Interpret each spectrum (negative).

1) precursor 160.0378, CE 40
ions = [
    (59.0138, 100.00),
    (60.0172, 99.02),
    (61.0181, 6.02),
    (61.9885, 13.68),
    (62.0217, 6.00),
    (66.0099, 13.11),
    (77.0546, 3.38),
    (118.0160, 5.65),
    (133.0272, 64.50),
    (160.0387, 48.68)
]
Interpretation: Composition C5H2N7-; not identified further. A better scan would help confirm this. Some main peaks are unassigned, so the spectrum may be mixed. The spectrum may be mixed. RT = 223 s

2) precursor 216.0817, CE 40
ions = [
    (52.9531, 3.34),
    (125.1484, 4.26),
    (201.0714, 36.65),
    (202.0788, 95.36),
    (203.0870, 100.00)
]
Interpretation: C16H10N-; most likely C16H11N as [M-H]-. No structure assigned. RT = 225 s

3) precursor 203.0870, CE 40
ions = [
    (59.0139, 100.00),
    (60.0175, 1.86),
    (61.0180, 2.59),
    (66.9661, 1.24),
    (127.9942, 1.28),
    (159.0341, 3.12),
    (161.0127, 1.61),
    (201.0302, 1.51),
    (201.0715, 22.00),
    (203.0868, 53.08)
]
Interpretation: Ion formula probably C16H11-. May be an in-source fragment. The spectrum may be mixed. RT = 227 s

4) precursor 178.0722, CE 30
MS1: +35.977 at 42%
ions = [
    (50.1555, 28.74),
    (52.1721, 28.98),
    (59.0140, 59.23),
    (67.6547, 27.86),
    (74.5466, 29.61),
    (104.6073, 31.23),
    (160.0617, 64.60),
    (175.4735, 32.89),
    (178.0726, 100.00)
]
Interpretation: C6H12NO5-; most likely C6H13NO5 as [M-H]-. No structure assigned. RT = 229 s

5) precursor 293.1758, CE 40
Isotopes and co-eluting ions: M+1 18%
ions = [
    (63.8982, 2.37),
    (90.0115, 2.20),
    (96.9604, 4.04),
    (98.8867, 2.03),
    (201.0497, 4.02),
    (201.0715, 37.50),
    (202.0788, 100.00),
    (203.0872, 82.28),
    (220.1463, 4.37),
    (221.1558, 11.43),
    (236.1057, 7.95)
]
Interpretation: Ion formula probably C17H25O4-. Some main peaks are unassigned, so the spectrum may be mixed. RT = 229 s

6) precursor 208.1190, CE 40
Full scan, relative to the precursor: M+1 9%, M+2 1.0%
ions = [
    (55.0191, 4.85, "C3H3O- (C5H15NO4 lost)"),
    (56.0506, 14.16, "C3H6N- (C5H12O5 lost)"),
    (57.0346, 18.01, "C3H5O- (C5H13NO4 lost)"),
    (66.0351, 9.44, "C4H4N- (C4H14O5 lost)"),
    (68.0508, 10.46, "C4H6N- (C4H12O5 lost)"),
    (69.0350, 4.01, "C4H5O- (C4H13NO4 lost)"),
    (70.0300, 6.82, "C3H4NO- (C5H14O4 lost)"),
    (71.0505, 4.07, "C4H7O- (C4H11NO4 lost)"),
    (73.0295, 13.92, "C3H5O2- (C5H13NO3 lost)"),
    (80.0506, 17.02, "C5H6N- (C3H12O5 lost)"),
    (82.0668, 4.75, "C5H8N- (C3H10O5 lost)"),
    (83.0376, 22.81),
    (84.0455, 30.18, "C4H6NO- (C4H12O4 lost)"),
    (85.0291, 3.49),
    (86.0612, 42.19, "C4H8NO- (C4H10O4 lost)"),
    (94.0664, 17.20, "C6H8N- (C2H10O5 lost)"),
    (96.0456, 10.72, "C5H6NO- (C3H12O4 lost)"),
    (98.0612, 35.86, "C5H8NO- (C3H10O4 lost)"),
    (107.0177, 3.59),
    (112.0768, 52.93, "C6H10NO- (C2H8O4 lost)"),
    (116.0729, 3.69),
    (124.0775, 5.83, "C7H10NO- (CH8O4 lost)"),
    (142.0875, 97.66, "C7H12NO2- (CH6O3 lost)"),
    (160.0981, 30.18, "C7H14NO3- (CH4O2 lost)"),
    (172.0978, 20.36, "C8H14NO3- (2 H2O lost)"),
    (190.1084, 27.47, "C8H16NO4- (H2O lost)"),
    (201.0718, 32.93),
    (202.0538, 4.24),
    (202.0788, 100.00),
    (203.0867, 75.00),
    (208.1192, 78.17, "C8H18NO5- (precursor)")
]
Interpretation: Composition C8H18NO5-; not identified further. Class: Organonitrogen compounds. RT = 231 s

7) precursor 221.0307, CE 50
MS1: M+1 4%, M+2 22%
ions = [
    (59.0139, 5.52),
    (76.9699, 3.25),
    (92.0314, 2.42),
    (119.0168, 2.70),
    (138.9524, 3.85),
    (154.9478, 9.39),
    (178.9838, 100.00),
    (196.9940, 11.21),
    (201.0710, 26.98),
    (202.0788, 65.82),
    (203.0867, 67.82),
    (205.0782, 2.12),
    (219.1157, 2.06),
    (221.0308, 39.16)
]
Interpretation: Ion formula probably C7H9O8-. This ion alone may not settle the call. Some main peaks are unassigned, so the spectrum may be mixed. RT = 232 s

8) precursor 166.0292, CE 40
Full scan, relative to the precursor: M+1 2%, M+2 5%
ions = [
    (79.9574, 28.30),
    (80.9653, 2.57),
    (94.9812, 1.20),
    (106.9811, 3.04),
    (123.9771, 1.17),
    (124.0075, 100.00, "C2H6NO3S- (CH2N2 lost)"),
    (134.0070, 1.56),
    (149.0029, 6.82, "C3H5N2O3S- (NH3 lost)"),
    (166.0294, 37.84, "C3H8N3O3S- (precursor)")
]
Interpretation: Ion formula probably C3H8N3O3S-. This spectrum alone may not be enough to confirm it. RT = 233 s.
Possible structures for C3H9N3O3S [M-H]- (probability): 2-carbamimidamidoethanesulfonic acid, N=C(N)NCCS(=O)(=O)O, p=32% | not listed, p=68%

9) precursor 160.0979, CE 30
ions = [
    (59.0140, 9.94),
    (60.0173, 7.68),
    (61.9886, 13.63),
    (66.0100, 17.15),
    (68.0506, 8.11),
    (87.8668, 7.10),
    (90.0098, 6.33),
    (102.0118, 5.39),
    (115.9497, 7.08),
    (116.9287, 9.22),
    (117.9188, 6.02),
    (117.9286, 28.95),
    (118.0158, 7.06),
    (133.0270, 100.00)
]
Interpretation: Ion formula probably C7H14NO3-. A better scan would help confirm this. The spectrum may be mixed. RT = 234 s

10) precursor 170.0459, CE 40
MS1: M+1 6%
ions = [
    (71.0503, 30.91, "C4H7O- (C3HNO3 lost)"),
    (86.4620, 33.42),
    (94.4674, 26.76),
    (98.0614, 100.00, "C5H8NO- (C2O3 lost)"),
    (103.5900, 27.44)
]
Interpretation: C7H8NO4-; most likely C7H9NO4 as [M-H]-. No structure assigned. RT = 235 s

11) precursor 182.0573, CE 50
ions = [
    (58.9258, 9.03),
    (59.0141, 12.81, "C2H3O2- (C5H5N3O lost)"),
    (60.0174, 34.06),
    (73.0206, 11.79),
    (73.0295, 16.11, "C3H5O2- (C4H3N3O lost)"),
    (75.0089, 91.60, "C2H3O3- (C5H5N3 lost)"),
    (77.0156, 100.00),
    (81.0462, 36.60, "C4H5N2- (C3H3NO3 lost)"),
    (93.0462, 11.58, "C5H5N2- (C2H3NO3 lost)"),
    (110.0725, 50.39, "C5H8N3- (C2O3 lost)"),
    (130.8244, 11.82),
    (138.0672, 18.32, "C6H8N3O- (CO2 lost)"),
    (154.0630, 18.07, "C6H8N3O2- (CO lost)"),
    (158.0642, 11.08),
    (164.0567, 11.71)
]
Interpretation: Ion formula probably C7H8N3O3-. Class: Carboxylic acids and derivatives. A better scan would help confirm this. The spectrum may be mixed. RT = 237 s

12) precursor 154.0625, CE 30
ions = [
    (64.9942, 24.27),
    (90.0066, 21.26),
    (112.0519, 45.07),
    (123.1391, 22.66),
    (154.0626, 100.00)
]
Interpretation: Ion formula probably C6H8N3O2-. RT = 237 s

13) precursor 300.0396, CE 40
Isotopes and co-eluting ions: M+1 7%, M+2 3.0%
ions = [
    (59.0141, 5.67, "C2H3O2-"),
    (79.9576, 8.11),
    (80.9655, 11.89, "HO3S-"),
    (87.0450, 2.68),
    (96.9603, 64.79, "HO4S-"),
    (100.0407, 4.13, "C4H6NO2- (C4H8O7S lost)"),
    (138.9709, 82.91, "C2H3O5S- (C6H11NO4 lost)"),
    (180.9817, 15.16, "C4H5O6S- (C4H9NO3 lost)"),
    (198.9922, 77.98, "C4H7O7S- (C4H7NO2 lost)"),
    (199.0148, 4.90),
    (201.0723, 28.69),
    (202.0287, 3.36),
    (202.0788, 100.00),
    (203.0519, 3.57),
    (203.0873, 68.07),
    (225.7852, 2.74),
    (300.0399, 58.30, "C8H14NO9S- (precursor)")
]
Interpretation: Composition C8H14NO9S-; not identified further. Class: Organooxygen compounds. RT = 238 s

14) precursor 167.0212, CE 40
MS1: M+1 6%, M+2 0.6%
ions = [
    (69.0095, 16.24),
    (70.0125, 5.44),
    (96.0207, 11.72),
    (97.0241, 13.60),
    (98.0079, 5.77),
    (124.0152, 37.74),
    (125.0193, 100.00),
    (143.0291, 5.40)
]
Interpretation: Composition C4H8NO4S-; not identified further. The selected precursor is its M+1 isotope peak. RT = 238 s

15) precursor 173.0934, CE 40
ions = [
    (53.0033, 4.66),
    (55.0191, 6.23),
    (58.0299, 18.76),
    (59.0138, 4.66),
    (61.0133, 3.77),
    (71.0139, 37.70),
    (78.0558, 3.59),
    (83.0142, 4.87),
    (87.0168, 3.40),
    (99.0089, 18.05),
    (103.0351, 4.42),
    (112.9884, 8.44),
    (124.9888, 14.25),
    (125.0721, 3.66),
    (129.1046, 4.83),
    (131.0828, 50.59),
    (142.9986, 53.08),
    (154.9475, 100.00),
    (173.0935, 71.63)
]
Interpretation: C7H13N2O3-; most likely C7H14N2O3 as [M-H]-. No structure assigned. The spectrum may be mixed. RT = 238 s

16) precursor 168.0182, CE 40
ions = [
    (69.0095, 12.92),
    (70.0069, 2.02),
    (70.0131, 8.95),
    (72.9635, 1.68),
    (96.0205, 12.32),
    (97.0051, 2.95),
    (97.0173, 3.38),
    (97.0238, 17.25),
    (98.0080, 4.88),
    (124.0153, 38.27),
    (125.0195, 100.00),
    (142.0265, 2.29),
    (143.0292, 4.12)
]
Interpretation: Fragments with one fitting formula: 96.0205 C3H2N3O-, 69.0095 C2HN2O-. The spectrum may be mixed. RT = 239 s

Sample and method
Mass spectrometer: Thermo Orbitrap Exploris 120
Preparation in this study: Colon (25 mg) homogenised in cold 80% methanol, dried, reconstituted; HILIC ( Premier ZHILIC) on Orbitrap Exploris 120, negative ESI, m/z 70-1050, pooled QC runs.
Run type: pooled QC
Sample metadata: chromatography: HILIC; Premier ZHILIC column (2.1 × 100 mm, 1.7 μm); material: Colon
Study: In Vivo Metabolic Flux Analysis of Glycolysis and the Pentose Phosphate Pathway Using U-¹³C-Glucose Stable Isotope Tracing
Repository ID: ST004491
